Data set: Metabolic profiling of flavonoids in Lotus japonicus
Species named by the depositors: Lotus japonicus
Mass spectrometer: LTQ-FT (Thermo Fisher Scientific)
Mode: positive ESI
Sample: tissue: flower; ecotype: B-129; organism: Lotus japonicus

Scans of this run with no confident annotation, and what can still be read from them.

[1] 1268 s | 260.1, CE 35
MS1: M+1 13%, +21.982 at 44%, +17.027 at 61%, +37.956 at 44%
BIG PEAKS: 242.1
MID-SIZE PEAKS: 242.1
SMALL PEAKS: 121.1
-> Ion formula probably C11H18NO6+. This spectrum alone may not be enough to confirm it. Confidence 0.78.

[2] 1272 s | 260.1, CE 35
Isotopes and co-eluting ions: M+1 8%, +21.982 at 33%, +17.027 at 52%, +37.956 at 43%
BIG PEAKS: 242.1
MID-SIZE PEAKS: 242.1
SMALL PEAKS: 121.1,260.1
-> Ion formula probably C11H18NO6+. This spectrum alone may not be enough to confirm it. Confidence 0.69.
Possible structures for C11H19NO7 [M+H-H2O]+ (probability): O=C(CN1CCCC1C(=O)O)C(O)C(O)C(O)CO: 0.22; N-(1-Deoxy-1-fructosyl)proline, O=C(O)C1CCCN1CC1(O)OC(CO)C(O)C1O: 0.05; none of these: 0.73

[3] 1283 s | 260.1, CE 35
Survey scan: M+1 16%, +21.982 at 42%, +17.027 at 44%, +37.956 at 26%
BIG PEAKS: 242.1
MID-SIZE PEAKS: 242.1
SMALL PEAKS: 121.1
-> Ion formula probably C11H18NO6+. This spectrum alone may not be enough to confirm it. Confidence 0.77.
Possible structures for C11H17NO6 [M+H]+ (probability): CC(O)(CC(=O)O)CC(=O)N1CCCC1C(=O)O (in silico): 0.14; none of these: 0.86

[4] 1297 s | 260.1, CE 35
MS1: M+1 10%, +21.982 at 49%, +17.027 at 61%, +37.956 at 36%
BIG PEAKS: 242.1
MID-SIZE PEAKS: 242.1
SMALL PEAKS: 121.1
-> Ion formula probably C11H18NO6+. This spectrum alone may not be enough to confirm it. Confidence 0.76.
Possible structures for C11H19NO7 [M+H-H2O]+ (probability): O=C(CN1CCCC1C(=O)O)C(O)C(O)C(O)CO: 0.25; N-(1-Deoxy-1-fructosyl)proline, O=C(O)C1CCCN1CC1(O)OC(CO)C(O)C1O: 0.05; none of these: 0.70

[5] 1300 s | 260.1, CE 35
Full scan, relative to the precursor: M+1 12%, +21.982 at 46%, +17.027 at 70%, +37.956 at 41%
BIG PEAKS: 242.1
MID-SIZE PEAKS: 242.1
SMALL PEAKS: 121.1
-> Ion formula probably C11H18NO6+. This spectrum alone may not be enough to confirm it. Confidence 0.74.
Possible structures for C11H17NO6 [M+H]+ (probability): CC(O)(CC(=O)O)CC(=O)N1CCCC1C(=O)O (in silico): 0.12; none of these: 0.88

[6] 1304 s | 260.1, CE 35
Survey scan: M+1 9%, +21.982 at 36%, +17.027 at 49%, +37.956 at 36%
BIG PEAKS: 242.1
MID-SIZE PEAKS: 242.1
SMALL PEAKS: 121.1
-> Ion formula probably C11H18NO6+. This spectrum alone may not be enough to confirm it. Confidence 0.80.

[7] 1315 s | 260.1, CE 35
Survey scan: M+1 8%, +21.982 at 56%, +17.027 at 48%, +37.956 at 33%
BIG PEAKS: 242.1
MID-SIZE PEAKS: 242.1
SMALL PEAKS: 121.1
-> Ion formula probably C11H18NO6+. This spectrum alone may not be enough to confirm it. Confidence 0.70.
Possible structures for C11H17NO6 [M+H]+ (probability): CC(O)(CC(=O)O)CC(=O)N1CCCC1C(=O)O (in silico): 0.12; none of these: 0.88

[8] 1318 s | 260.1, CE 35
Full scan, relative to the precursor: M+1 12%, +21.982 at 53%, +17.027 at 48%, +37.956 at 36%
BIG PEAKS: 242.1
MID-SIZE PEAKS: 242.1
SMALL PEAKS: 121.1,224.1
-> Ion formula probably C11H18NO6+. This spectrum alone may not be enough to confirm it. Confidence 0.73.
Possible structures for C11H17NO6 [M+H]+ (probability): CC(O)(CC(=O)O)CC(=O)N1CCCC1C(=O)O (in silico): 0.12; none of these: 0.88
